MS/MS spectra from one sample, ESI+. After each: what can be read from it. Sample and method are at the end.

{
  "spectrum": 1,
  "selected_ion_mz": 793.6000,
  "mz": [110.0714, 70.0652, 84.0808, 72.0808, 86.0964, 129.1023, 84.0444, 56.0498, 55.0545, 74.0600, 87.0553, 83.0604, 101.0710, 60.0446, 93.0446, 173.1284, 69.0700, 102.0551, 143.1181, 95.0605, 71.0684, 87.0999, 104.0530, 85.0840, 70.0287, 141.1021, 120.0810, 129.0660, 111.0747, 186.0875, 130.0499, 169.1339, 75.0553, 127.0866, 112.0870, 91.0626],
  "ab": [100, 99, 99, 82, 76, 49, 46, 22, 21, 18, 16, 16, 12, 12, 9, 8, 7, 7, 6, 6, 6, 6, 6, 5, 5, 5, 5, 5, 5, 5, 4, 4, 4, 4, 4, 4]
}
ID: By mass alone: 110.0714 C5H8N3+, 84.0808 C5H10N+, 70.0652 C4H8N+. Elutes at 250 s.

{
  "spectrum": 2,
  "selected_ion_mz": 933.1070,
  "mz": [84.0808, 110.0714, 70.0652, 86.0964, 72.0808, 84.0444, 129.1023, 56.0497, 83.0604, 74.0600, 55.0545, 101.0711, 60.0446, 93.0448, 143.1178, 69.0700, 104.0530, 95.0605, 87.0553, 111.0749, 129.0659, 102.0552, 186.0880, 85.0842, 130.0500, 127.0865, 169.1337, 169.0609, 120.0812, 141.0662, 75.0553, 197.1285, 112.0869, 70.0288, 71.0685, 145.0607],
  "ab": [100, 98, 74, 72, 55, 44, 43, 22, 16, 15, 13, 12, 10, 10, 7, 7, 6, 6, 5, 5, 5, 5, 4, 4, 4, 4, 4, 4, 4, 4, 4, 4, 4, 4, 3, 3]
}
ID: By mass alone: 110.0714 C5H8N3+, 84.0808 C5H10N+, 70.0652 C4H8N+. Elutes at 250 s.

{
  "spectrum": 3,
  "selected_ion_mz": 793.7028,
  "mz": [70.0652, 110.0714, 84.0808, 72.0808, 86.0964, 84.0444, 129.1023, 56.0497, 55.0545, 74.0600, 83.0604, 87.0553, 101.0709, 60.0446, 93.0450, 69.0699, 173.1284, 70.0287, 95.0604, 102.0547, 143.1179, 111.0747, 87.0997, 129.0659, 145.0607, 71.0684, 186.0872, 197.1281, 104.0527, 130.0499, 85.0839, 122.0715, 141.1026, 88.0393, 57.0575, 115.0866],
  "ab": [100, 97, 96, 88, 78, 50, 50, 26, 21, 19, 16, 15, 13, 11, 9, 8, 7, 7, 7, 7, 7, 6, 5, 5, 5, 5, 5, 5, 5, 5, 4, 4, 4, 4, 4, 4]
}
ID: By mass alone: 110.0714 C5H8N3+, 84.0808 C5H10N+, 70.0652 C4H8N+. Elutes at 251 s.

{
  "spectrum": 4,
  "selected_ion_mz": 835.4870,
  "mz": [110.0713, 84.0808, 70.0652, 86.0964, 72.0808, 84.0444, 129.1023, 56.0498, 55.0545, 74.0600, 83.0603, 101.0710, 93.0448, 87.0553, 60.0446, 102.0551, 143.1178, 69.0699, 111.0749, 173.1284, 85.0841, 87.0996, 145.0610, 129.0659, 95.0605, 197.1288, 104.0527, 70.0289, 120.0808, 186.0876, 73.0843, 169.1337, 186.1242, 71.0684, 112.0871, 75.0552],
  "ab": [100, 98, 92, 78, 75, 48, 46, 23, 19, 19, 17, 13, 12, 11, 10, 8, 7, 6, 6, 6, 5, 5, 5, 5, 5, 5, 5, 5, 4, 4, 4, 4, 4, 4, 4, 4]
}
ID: By mass alone: 110.0713 C5H8N3+, 84.0808 C5H10N+, 70.0652 C4H8N+. Elutes at 251 s.

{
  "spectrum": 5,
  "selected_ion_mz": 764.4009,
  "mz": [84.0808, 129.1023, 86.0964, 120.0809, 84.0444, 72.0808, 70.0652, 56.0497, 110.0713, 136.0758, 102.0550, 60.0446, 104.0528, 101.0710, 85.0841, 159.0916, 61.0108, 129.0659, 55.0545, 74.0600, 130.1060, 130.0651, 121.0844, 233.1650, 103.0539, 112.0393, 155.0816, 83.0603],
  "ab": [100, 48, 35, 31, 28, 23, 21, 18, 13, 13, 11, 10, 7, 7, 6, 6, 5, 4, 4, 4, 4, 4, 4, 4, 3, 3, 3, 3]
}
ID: By mass alone: 86.0964 C5H12N+, 84.0808 C5H10N+, 84.0444 C4H6NO+. Elutes at 259 s.

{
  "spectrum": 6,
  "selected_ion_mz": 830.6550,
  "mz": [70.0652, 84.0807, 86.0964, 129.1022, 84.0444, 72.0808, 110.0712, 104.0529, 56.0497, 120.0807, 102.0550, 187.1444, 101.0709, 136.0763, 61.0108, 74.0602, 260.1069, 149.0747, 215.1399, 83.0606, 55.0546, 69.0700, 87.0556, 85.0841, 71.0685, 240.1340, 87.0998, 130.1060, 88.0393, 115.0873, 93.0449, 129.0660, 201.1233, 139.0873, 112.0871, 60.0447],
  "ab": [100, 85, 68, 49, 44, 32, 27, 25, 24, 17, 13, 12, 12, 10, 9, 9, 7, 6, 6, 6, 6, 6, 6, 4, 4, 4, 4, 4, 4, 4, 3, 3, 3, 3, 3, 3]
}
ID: By mass alone: 86.0964 C5H12N+, 84.0807 C5H10N+, 70.0652 C4H8N+. Elutes at 267 s.

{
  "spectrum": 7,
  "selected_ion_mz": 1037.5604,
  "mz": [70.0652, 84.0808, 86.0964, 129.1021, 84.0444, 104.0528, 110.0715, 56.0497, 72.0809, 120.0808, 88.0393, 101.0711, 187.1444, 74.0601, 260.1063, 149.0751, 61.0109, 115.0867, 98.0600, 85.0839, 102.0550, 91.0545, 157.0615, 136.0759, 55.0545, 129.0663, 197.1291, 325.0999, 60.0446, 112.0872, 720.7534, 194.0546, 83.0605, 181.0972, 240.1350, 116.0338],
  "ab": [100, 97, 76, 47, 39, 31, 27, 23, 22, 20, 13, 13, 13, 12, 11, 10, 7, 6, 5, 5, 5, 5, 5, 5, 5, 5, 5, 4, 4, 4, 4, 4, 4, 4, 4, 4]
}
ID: By mass alone: 86.0964 C5H12N+, 84.0808 C5H10N+, 70.0652 C4H8N+. Elutes at 267 s.

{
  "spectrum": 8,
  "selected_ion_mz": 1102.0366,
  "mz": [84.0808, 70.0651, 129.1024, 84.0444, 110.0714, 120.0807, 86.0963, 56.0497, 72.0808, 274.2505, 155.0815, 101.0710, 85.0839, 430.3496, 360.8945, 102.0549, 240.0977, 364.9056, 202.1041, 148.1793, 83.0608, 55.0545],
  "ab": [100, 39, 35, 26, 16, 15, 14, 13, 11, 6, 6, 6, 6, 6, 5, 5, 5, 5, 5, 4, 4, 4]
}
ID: By mass alone: 84.0808 C5H10N+, 84.0444 C4H6NO+, 70.0651 C4H8N+. Elutes at 271 s.

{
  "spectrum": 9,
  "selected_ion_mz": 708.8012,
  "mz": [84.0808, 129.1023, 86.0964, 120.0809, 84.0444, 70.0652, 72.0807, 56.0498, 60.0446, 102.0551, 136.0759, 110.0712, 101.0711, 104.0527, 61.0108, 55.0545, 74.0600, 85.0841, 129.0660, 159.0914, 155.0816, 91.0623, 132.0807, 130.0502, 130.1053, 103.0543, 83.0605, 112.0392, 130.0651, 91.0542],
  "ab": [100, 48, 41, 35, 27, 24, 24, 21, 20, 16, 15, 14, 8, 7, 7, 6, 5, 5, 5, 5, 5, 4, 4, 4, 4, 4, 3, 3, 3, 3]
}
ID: By mass alone: 86.0964 C5H12N+, 84.0808 C5H10N+, 84.0444 C4H6NO+. Elutes at 272 s.

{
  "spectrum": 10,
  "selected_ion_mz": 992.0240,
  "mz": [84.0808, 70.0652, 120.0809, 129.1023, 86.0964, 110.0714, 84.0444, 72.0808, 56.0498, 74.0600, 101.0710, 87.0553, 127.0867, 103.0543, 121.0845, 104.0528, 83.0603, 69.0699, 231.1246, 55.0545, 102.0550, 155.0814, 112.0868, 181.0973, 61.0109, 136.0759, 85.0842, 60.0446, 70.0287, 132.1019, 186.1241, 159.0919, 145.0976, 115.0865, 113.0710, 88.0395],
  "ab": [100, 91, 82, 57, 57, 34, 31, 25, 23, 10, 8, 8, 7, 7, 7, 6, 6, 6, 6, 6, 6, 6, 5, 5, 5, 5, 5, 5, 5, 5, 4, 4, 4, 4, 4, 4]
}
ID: By mass alone: 86.0964 C5H12N+, 84.0808 C5H10N+, 70.0652 C4H8N+. Elutes at 272 s.

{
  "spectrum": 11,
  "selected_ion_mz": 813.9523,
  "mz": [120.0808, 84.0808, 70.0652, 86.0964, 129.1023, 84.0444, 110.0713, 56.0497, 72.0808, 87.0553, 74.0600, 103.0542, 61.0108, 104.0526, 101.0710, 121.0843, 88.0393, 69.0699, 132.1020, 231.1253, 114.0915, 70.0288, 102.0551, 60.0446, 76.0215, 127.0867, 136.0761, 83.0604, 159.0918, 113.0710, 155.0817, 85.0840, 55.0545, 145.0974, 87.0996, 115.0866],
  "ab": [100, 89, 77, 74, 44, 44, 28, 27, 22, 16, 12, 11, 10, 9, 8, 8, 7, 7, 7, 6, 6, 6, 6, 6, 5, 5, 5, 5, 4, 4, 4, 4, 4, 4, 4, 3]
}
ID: By mass alone: 86.0964 C5H12N+, 84.0808 C5H10N+, 70.0652 C4H8N+. Elutes at 277 s.

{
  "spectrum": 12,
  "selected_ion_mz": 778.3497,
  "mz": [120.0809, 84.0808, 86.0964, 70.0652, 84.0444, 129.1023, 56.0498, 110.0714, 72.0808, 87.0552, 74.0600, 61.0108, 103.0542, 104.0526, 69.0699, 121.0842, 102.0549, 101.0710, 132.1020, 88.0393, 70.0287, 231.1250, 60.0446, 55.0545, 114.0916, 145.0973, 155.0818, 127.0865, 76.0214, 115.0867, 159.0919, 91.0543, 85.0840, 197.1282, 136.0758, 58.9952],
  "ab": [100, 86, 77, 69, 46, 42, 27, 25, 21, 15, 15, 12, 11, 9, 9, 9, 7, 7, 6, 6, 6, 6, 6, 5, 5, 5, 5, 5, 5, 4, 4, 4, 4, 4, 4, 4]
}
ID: By mass alone: 86.0964 C5H12N+, 84.0808 C5H10N+, 70.0652 C4H8N+. Elutes at 278 s.

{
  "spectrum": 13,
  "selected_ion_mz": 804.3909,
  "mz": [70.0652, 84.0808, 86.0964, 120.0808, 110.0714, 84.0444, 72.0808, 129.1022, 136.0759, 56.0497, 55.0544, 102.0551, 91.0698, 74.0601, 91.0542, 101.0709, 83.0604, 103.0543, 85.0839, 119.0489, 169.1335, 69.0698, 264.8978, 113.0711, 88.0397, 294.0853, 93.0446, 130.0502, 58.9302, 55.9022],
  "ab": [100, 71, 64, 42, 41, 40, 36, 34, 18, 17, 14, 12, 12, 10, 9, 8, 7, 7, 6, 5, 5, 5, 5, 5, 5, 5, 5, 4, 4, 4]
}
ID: By mass alone: 86.0964 C5H12N+, 84.0808 C5H10N+, 70.0652 C4H8N+. Elutes at 279 s.

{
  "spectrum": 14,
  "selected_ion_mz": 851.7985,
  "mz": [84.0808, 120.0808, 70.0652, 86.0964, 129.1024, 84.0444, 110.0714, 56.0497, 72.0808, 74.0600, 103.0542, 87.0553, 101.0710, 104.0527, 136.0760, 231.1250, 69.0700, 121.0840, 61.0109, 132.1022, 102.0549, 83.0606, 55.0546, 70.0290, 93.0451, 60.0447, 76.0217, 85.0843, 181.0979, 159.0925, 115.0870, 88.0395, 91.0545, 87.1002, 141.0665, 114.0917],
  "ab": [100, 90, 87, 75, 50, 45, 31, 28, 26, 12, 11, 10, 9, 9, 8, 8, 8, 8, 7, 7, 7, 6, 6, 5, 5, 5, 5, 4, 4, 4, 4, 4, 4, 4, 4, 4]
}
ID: By mass alone: 86.0964 C5H12N+, 84.0808 C5H10N+, 70.0652 C4H8N+. Elutes at 279 s.

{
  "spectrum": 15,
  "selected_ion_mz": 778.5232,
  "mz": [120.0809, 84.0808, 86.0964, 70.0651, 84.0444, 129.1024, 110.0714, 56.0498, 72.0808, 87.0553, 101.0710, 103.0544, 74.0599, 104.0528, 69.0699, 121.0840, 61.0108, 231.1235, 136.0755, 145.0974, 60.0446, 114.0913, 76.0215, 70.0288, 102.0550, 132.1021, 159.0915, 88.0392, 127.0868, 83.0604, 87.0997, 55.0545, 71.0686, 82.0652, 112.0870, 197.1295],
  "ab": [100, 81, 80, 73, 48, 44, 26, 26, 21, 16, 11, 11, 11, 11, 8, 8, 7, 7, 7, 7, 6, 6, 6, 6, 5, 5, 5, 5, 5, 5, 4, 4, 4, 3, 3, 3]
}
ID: By mass alone: 86.0964 C5H12N+, 84.0808 C5H10N+, 70.0651 C4H8N+. Elutes at 280 s.

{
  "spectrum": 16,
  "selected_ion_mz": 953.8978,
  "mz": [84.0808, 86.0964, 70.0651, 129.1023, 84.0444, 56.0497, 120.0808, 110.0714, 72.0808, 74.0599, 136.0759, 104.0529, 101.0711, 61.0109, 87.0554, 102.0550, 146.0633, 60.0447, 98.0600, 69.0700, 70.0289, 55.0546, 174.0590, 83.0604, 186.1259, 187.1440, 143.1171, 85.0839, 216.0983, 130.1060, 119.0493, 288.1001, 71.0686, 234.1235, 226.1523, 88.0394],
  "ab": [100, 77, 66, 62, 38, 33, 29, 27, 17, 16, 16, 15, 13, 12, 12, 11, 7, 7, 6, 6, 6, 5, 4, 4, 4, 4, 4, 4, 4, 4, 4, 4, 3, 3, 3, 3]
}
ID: By mass alone: 86.0964 C5H12N+, 84.0808 C5H10N+, 70.0651 C4H8N+. Elutes at 285 s.

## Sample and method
Species: Mus musculus
MS platform: Q Exactive
Material: liver
Extract: 70% methanol
Title: BAAT knockout mouse metabolome
MassIVE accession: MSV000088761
